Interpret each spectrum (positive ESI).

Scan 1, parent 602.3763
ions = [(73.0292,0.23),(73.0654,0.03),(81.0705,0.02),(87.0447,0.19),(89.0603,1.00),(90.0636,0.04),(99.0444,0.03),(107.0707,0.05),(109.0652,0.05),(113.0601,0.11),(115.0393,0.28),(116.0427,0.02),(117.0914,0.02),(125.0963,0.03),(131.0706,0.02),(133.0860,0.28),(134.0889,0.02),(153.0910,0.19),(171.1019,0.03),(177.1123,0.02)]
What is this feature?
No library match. Formula candidates: C27H56NO13+, score 0.48. Low-mass fragments fit 115.0393 C5H7O3+, 113.0601 C6H9O2+, 89.0603 C4H9O2+, 87.0447 C4H7O2+, 73.0292 C3H5O2+. Often a marker: 89.0603 (polyethylene glycol unit); isomers are possible. Eluted at 10.2 min.

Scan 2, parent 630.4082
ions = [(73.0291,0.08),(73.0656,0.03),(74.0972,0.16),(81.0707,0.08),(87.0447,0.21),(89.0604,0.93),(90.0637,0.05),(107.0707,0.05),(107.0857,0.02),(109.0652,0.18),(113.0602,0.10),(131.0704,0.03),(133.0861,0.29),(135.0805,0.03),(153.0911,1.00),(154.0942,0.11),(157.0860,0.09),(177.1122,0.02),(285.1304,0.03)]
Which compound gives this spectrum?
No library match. No formula scored well. Low-mass fragments fit 113.0602 C6H9O2+, 109.0652 C7H9O+, 107.0707 C4H11O3+, 89.0604 C4H9O2+, 87.0447 C4H7O2+, 81.0707 C6H9+, 74.0972 C4H12N+, 73.0291 C3H5O2+. Often a marker: 89.0604 (polyethylene glycol unit); isomers are possible. Eluted at 10.0 min.

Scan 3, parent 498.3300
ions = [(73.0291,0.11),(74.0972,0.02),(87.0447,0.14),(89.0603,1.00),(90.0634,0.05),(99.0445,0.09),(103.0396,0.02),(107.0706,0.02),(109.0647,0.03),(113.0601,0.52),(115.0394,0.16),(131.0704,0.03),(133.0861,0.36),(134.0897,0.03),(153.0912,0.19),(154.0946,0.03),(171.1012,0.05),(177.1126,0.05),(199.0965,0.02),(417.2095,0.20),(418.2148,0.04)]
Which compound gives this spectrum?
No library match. No formula scored well. Low-mass fragments fit 115.0394 C5H7O3+, 113.0601 C6H9O2+, 99.0445 C5H7O2+, 89.0603 C4H9O2+, 87.0447 C4H7O2+, 73.0291 C3H5O2+. Often a marker: 89.0603 (polyethylene glycol unit); isomers are possible. Eluted at 10.1 min.

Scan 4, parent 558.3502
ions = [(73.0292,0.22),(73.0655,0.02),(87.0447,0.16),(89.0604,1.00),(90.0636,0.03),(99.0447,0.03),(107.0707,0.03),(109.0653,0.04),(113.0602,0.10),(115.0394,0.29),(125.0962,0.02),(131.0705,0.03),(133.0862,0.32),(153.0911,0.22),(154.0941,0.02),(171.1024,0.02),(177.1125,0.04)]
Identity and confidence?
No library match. Formula candidates: C25H52NO12+, score 0.57. If right, neutral C25H48O12, [M+NH4]+. Assuming C25H52NO12+: peaks explained: 153.0911 C9H13O2+, 115.0394 C5H7O3+, 113.0602 C6H9O2+, 109.0653 C7H9O+, 89.0604 C4H9O2+, 87.0447 C4H7O2+, 73.0292 C3H5O2+. Eluted at 10.1 min.

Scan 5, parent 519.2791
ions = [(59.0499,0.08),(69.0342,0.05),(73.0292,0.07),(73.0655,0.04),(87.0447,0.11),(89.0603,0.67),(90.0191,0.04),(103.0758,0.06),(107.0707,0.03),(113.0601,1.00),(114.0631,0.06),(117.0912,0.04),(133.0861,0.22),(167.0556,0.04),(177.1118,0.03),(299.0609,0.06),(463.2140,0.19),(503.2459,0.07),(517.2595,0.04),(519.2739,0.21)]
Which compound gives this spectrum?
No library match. No formula scored well. Low-mass fragments fit 113.0601 C6H9O2+, 103.0758 C5H11O2+, 89.0603 C4H9O2+, 87.0447 C4H7O2+, 73.0292 C3H5O2+, 59.0499 C3H7O+. Often a marker: 89.0603 (polyethylene glycol unit); isomers are possible. Eluted at 10.1 min.

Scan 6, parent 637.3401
ions = [(89.0603,0.02,"C4H9O2+"),(113.0600,0.01,"C6H9O2+"),(133.0862,0.01),(551.3041,0.04,"C24H48NaO12+ (C4H6O2 lost)"),(552.3079,0.01),(637.3401,1.00,"C28H54NaO14+ precursor")]
What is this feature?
Ion formula probably C28H54NaO14+. Another ion of the same compound would help confirm this. Eluted at 10.5 min.

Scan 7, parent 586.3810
ions = [(73.0291,0.07,"C3H5O2+"),(73.0656,0.03),(74.0973,0.04),(81.0706,0.05,"C6H9+"),(87.0447,0.20,"C4H7O2+"),(89.0604,1.00,"C4H9O2+"),(90.0637,0.05),(107.0706,0.04,"C4H11O3+"),(107.0860,0.02),(109.0652,0.11,"C7H9O+"),(113.0602,0.04,"C6H9O2+"),(131.0704,0.02),(133.0862,0.24),(135.0809,0.02),(153.0911,0.67,"C9H13O2+"),(154.0944,0.07),(157.0860,0.06,"C8H13O3+")]
Which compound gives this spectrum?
Ion formula probably C27H56NO12+. This spectrum alone may not be enough to confirm it. Eluted at 9.9 min.

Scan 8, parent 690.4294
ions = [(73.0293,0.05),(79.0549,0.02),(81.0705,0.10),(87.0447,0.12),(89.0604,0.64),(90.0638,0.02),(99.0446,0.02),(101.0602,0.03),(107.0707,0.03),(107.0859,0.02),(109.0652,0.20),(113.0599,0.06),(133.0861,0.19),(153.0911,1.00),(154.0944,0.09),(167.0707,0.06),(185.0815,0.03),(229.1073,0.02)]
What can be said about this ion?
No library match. Formula candidates: C31H64NO15+, score 0.31. Low-mass fragments fit 109.0652 C7H9O+, 89.0604 C4H9O2+, 87.0447 C4H7O2+, 81.0705 C6H9+, 73.0293 C3H5O2+. Often a marker: 89.0604 (polyethylene glycol unit); isomers are possible. Eluted at 10.1 min.

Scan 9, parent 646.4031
ions = [(73.0292,0.06,"C3H5O2+"),(73.0656,0.03),(81.0706,0.05,"C6H9+"),(87.0447,0.20,"C4H7O2+"),(89.0603,1.00,"C4H9O2+"),(90.0636,0.04),(99.0446,0.09,"C5H7O2+"),(107.0707,0.04,"C4H11O3+"),(107.0859,0.03),(109.0652,0.12,"C7H9O+"),(113.0600,0.02),(131.0707,0.03),(133.0861,0.28),(134.0893,0.02),(135.0807,0.03),(153.0911,0.77,"C9H13O2+"),(154.0944,0.09),(177.1118,0.03)]
Best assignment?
Ion formula probably C29H60NO14+. This spectrum alone may not be enough to confirm it. Eluted at 10.0 min.

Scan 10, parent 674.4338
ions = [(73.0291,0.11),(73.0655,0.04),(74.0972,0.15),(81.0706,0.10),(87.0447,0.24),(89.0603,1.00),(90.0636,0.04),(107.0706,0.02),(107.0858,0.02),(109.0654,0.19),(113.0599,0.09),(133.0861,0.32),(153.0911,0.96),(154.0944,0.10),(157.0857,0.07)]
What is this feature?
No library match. Formula candidates: C31H64NO14+, score 0.55. Assuming C31H64NO14+: assigned ions: 157.0857 C8H13O3+, 153.0911 C9H13O2+, 113.0599 C6H9O2+, 109.0654 C7H9O+, 89.0603 C4H9O2+, 87.0447 C4H7O2+, 81.0706 C6H9+, 73.0655 C4H9O+, 73.0291 C3H5O2+. Eluted at 10.0 min.

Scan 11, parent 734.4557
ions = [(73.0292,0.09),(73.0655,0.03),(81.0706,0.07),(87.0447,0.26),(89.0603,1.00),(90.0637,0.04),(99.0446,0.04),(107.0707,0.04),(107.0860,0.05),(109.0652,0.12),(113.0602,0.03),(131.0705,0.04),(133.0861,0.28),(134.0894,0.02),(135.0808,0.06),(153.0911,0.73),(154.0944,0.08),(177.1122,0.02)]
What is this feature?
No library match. Formula candidates: C33H68NO16+, score 0.30. Low-mass fragments fit 109.0652 C7H9O+, 107.0860 C8H11+, 89.0603 C4H9O2+, 87.0447 C4H7O2+, 81.0706 C6H9+, 73.0292 C3H5O2+. Often a marker: 89.0603 (polyethylene glycol unit); isomers are possible. Eluted at 10.1 min.

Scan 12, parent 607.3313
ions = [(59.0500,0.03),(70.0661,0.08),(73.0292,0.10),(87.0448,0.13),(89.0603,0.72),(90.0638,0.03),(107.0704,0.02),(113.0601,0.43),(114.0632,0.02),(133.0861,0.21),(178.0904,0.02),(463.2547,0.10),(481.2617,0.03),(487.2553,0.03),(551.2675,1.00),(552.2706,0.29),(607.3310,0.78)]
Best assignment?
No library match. No formula scored well. Low-mass fragments fit 113.0601 C6H9O2+, 89.0603 C4H9O2+, 87.0448 C4H7O2+, 73.0292 C3H5O2+, 70.0661 C4H8N+. Often a marker: 89.0603 (polyethylene glycol unit); isomers are possible. Eluted at 10.2 min.

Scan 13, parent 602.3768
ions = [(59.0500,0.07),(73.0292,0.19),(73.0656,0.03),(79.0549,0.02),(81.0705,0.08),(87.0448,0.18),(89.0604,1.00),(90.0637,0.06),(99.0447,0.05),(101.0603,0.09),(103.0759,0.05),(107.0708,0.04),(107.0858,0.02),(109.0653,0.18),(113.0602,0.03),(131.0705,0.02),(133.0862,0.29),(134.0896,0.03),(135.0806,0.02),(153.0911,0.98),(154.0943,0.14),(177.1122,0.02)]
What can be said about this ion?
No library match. Formula candidates: C27H56NO13+, score 0.43. Low-mass fragments fit 109.0653 C7H9O+, 101.0603 C5H9O2+, 89.0604 C4H9O2+, 87.0448 C4H7O2+, 81.0705 C6H9+, 73.0292 C3H5O2+, 59.0500 C3H7O+. Often a marker: 89.0604 (polyethylene glycol unit); isomers are possible. Eluted at 10.0 min.

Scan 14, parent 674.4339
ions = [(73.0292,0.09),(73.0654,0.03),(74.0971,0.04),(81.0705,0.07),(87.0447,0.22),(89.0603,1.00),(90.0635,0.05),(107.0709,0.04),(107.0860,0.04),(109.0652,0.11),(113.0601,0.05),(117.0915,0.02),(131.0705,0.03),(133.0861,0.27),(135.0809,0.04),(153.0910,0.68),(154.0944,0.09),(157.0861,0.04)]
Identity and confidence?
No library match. Formula candidates: C31H64NO14+, score 0.37. Low-mass fragments fit 109.0652 C7H9O+, 89.0603 C4H9O2+, 87.0447 C4H7O2+, 81.0705 C6H9+, 73.0292 C3H5O2+. Often a marker: 89.0603 (polyethylene glycol unit); isomers are possible. Eluted at 10.0 min.

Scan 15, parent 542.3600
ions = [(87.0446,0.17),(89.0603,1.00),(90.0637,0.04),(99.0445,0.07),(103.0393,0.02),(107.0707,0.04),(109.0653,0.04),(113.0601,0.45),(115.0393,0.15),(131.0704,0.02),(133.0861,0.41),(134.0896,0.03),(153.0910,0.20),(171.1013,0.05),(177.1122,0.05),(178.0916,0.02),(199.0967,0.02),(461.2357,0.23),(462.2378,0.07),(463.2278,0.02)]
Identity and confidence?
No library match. Formula candidates: C29H53NO6P+, score 0.26. Low-mass fragments fit 115.0393 C5H7O3+, 113.0601 C6H9O2+, 99.0445 C5H7O2+, 89.0603 C4H9O2+, 87.0446 C4H7O2+. Often a marker: 89.0603 (polyethylene glycol unit); isomers are possible. Eluted at 10.1 min.

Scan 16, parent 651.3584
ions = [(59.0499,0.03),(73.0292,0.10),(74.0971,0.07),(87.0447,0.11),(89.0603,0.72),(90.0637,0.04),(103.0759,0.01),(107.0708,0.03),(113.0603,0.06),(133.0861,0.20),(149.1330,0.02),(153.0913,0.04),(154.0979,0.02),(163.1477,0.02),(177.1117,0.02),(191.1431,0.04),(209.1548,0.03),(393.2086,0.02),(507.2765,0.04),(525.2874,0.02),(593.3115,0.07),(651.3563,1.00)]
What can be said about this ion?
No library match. No formula scored well. Low-mass fragments fit 113.0603 C6H9O2+, 89.0603 C4H9O2+, 87.0447 C4H7O2+, 74.0971 C4H12N+, 73.0292 C3H5O2+. Often a marker: 89.0603 (polyethylene glycol unit); isomers are possible. Eluted at 10.0 min.

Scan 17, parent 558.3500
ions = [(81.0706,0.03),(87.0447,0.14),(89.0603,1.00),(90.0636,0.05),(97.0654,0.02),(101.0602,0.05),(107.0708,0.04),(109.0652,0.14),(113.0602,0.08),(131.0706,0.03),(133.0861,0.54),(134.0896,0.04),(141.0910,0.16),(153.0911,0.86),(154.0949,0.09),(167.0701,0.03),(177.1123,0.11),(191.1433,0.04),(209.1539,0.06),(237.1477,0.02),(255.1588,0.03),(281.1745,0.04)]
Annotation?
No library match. Formula candidates: C25H52NO12+, score 0.59. If right, neutral C25H48O12, [M+NH4]+. Assuming C25H52NO12+: assigned ions: 209.1539 C13H21O2+, 177.1123 C8H17O4+, 153.0911 C9H13O2+, 141.0910 C8H13O2+, 113.0602 C6H9O2+, 109.0652 C7H9O+, 101.0602 C5H9O2+, 89.0603 C4H9O2+, 87.0447 C4H7O2+. Eluted at 10.0 min.

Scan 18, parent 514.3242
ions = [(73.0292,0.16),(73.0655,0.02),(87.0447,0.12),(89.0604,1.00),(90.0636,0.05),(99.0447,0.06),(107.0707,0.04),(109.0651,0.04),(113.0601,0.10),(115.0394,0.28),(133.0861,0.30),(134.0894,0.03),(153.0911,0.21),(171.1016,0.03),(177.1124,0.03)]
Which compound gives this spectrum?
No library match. Formula candidates: C23H48NO11+, score 0.50. If right, neutral C23H44O11, [M+NH4]+. Assuming C23H48NO11+: fragment formulas: 153.0911 C9H13O2+, 115.0394 C5H7O3+, 113.0601 C6H9O2+, 99.0447 C5H7O2+, 89.0604 C4H9O2+, 87.0447 C4H7O2+, 73.0292 C3H5O2+. Eluted at 10.1 min.

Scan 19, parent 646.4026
ions = [(73.0292,0.06,"C3H5O2+"),(73.0656,0.03),(81.0706,0.05,"C6H9+"),(87.0447,0.21,"C4H7O2+"),(89.0603,1.00,"C4H9O2+"),(90.0636,0.05),(99.0445,0.03),(107.0708,0.04),(107.0860,0.04),(109.0652,0.09,"C7H9O+"),(131.0705,0.03),(133.0862,0.29),(135.0808,0.03),(153.0911,0.69,"C9H13O2+"),(154.0944,0.08),(177.1124,0.02)]
Identity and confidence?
Ion formula probably C29H60NO14+. This spectrum alone may not be enough to confirm it. Eluted at 9.9 min.

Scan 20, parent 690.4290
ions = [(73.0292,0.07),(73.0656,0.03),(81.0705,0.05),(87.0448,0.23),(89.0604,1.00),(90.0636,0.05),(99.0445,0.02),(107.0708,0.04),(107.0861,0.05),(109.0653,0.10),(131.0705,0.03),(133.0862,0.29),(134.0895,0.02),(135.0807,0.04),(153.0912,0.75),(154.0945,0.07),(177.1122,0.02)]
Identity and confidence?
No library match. Formula candidates: C31H64NO15+, score 0.44. Low-mass fragments fit 109.0653 C7H9O+, 89.0604 C4H9O2+, 87.0448 C4H7O2+, 81.0705 C6H9+, 73.0292 C3H5O2+. Often a marker: 89.0604 (polyethylene glycol unit); isomers are possible. Eluted at 10.0 min.

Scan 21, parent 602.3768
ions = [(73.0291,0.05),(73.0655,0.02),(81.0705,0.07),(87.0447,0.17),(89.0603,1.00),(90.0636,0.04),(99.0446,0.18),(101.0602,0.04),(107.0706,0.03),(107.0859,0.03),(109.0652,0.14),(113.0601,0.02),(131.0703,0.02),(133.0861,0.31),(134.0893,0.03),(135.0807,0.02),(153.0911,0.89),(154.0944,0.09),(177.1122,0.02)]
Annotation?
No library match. Formula candidates: C27H56NO13+, score 0.40. Low-mass fragments fit 109.0652 C7H9O+, 99.0446 C5H7O2+, 89.0603 C4H9O2+, 87.0447 C4H7O2+, 81.0705 C6H9+. Often a marker: 89.0603 (polyethylene glycol unit); isomers are possible. Eluted at 10.0 min.

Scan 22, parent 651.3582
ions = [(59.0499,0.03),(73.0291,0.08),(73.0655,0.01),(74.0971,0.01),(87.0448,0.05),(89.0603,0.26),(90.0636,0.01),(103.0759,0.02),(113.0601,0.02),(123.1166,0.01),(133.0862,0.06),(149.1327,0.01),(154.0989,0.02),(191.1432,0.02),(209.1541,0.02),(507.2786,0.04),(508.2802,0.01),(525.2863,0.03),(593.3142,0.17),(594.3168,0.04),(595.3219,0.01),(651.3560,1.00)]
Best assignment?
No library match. No formula scored well. Low-mass fragments fit 113.0601 C6H9O2+, 103.0759 C5H11O2+, 89.0603 C4H9O2+, 87.0448 C4H7O2+, 73.0291 C3H5O2+, 59.0499 C3H7O+. Often a marker: 89.0603 (polyethylene glycol unit); isomers are possible. Eluted at 10.0 min.

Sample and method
Sample origin: Theonella swinhoei
Instrument: Q Exactive
Sample metadata: strain: yellow chemotype
Data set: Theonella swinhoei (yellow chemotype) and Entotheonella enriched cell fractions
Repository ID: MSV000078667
